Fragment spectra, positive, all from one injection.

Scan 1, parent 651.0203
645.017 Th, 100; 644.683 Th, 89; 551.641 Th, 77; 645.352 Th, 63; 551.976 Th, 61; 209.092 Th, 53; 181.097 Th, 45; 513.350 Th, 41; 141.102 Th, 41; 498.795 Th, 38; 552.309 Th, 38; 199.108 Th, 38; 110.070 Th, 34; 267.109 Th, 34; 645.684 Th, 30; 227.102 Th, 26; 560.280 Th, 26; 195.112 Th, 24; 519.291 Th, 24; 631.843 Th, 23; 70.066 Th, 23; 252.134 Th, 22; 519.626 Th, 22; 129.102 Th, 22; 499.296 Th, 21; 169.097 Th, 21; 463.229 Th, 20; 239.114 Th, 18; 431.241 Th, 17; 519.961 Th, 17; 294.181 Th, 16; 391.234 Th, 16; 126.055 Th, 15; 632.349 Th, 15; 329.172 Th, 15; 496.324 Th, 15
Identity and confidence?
Fragments with one fitting formula: 169.097 C8H13N2O2+, 141.102 C7H13N2O+, 129.102 C6H13N2O+, 126.055 C6H8NO2+, 70.066 C4H8N+. Retention time: 3.1 min.

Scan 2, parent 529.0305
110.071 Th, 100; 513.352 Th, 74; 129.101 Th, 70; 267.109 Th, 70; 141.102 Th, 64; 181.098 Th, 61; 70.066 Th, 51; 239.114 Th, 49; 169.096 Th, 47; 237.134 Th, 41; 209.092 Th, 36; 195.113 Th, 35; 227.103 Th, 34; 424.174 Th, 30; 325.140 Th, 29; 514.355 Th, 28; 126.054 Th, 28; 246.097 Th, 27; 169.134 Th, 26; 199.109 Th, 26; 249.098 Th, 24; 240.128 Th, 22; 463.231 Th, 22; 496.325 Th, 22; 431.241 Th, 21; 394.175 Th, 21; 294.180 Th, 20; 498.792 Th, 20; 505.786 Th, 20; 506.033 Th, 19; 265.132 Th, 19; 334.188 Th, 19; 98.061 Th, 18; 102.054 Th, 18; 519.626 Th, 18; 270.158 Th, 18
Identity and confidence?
Fragments with one fitting formula: 169.134 C9H17N2O+, 141.102 C7H13N2O+, 110.071 C5H8N3+, 102.054 C4H8NO2+. Retention time: 3.2 min.

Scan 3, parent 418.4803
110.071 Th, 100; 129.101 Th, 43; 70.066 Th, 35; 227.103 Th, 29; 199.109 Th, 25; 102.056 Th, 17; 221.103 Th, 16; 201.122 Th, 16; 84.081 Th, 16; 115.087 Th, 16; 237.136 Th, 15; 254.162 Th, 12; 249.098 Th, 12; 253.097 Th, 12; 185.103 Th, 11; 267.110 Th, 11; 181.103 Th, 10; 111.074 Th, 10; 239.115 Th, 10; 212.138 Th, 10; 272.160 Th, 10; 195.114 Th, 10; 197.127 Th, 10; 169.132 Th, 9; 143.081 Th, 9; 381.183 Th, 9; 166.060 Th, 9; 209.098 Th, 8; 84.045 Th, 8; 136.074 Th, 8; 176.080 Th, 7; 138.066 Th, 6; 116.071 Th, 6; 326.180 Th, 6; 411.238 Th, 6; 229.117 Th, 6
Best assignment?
Fragments with one fitting formula: 143.081 C6H11N2O2+, 138.066 C6H8N3O+, 116.071 C5H10NO2+, 115.087 C5H11N2O+, 110.071 C5H8N3+, 84.081 C5H10N+, 84.045 C4H6NO+, 70.066 C4H8N+. Retention time: 3.2 min.

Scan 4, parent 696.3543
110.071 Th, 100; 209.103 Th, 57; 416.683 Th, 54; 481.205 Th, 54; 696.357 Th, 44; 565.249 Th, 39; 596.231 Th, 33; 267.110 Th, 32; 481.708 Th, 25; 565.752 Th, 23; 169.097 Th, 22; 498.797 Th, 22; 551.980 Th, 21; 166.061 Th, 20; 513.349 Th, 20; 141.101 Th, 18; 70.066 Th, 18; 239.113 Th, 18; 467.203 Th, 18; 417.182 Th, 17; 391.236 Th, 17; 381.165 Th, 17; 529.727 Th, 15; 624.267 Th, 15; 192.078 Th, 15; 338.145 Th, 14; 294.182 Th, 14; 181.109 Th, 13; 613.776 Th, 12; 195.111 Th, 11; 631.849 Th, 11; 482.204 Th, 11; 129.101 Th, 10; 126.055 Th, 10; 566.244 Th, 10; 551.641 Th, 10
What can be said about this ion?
Fragments with one fitting formula: 169.097 C8H13N2O2+, 126.055 C6H8NO2+, 110.071 C5H8N3+. Retention time: 3.2 min.

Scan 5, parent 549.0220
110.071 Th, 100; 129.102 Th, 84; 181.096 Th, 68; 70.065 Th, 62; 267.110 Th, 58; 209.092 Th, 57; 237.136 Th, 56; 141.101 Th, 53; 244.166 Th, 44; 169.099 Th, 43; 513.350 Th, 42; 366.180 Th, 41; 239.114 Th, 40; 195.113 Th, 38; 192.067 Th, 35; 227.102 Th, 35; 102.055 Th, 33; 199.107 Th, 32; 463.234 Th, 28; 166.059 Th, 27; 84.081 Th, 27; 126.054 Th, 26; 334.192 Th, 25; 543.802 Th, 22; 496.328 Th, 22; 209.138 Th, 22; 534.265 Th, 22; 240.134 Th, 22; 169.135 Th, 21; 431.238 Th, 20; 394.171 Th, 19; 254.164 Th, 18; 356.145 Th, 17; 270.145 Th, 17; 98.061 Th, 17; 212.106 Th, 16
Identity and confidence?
Fragments with one fitting formula: 110.071 C5H8N3+, 102.055 C4H8NO2+, 84.081 C5H10N+, 70.065 C4H8N+. Retention time: 3.2 min.

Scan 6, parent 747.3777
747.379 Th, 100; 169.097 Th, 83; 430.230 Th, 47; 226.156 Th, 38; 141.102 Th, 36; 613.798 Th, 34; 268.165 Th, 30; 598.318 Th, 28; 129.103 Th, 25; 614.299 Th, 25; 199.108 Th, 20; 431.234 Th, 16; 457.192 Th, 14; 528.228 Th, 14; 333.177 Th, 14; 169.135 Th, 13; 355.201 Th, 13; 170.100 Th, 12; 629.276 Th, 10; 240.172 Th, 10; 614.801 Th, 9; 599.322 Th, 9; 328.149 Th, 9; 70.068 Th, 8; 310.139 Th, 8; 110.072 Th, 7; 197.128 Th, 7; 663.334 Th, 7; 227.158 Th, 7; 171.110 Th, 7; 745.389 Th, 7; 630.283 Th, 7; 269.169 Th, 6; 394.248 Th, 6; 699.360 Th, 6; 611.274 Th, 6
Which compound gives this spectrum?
Fragments with one fitting formula: 169.097 C8H13N2O2+, 129.103 C6H13N2O+. Retention time: 3.2 min.

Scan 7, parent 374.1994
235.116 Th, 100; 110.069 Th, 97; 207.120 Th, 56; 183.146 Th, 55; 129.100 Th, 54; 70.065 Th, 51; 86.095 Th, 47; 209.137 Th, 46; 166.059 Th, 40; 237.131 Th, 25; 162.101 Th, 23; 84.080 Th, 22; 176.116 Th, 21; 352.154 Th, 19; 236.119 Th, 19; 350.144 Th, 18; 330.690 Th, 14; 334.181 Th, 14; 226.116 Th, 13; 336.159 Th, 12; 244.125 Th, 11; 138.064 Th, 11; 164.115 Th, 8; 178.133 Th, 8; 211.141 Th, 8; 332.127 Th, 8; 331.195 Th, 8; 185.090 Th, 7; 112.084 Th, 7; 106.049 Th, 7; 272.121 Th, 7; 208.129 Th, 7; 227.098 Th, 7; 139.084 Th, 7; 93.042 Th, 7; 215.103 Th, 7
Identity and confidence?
Fragments with one fitting formula: 84.080 C5H10N+, 70.065 C4H8N+. Retention time: 3.3 min.

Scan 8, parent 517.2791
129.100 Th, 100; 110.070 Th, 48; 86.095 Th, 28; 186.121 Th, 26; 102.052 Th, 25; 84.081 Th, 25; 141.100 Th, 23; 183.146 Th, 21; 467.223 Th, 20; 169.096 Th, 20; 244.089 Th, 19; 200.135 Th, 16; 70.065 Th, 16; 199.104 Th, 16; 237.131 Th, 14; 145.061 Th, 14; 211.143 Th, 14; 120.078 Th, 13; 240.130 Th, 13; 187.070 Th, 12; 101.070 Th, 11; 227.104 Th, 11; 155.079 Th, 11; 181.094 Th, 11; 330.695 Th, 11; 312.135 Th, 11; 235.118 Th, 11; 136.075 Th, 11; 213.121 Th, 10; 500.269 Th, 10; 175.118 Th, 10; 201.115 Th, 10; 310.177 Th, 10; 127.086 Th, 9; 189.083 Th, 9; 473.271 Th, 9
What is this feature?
Fragments with one fitting formula: 84.081 C5H10N+, 70.065 C4H8N+. Retention time: 3.3 min.

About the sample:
Source given for the study: food metagenome
Mass spectrometer: maXis
Preparation in this study: Standard ethanol extraction; C18 reversed-phase UHPLC; Bruker maXis Impact Q-TOF, positive polarity data-dependent MS/MS.
Run details: method: C18 RP-UHPLC, positive polarity, Bruker maXis Impact; material: duck (breast) raw; treatment: raw; extract: ethanol
Data set: GFOP - Food - Plate5 meat
Accession: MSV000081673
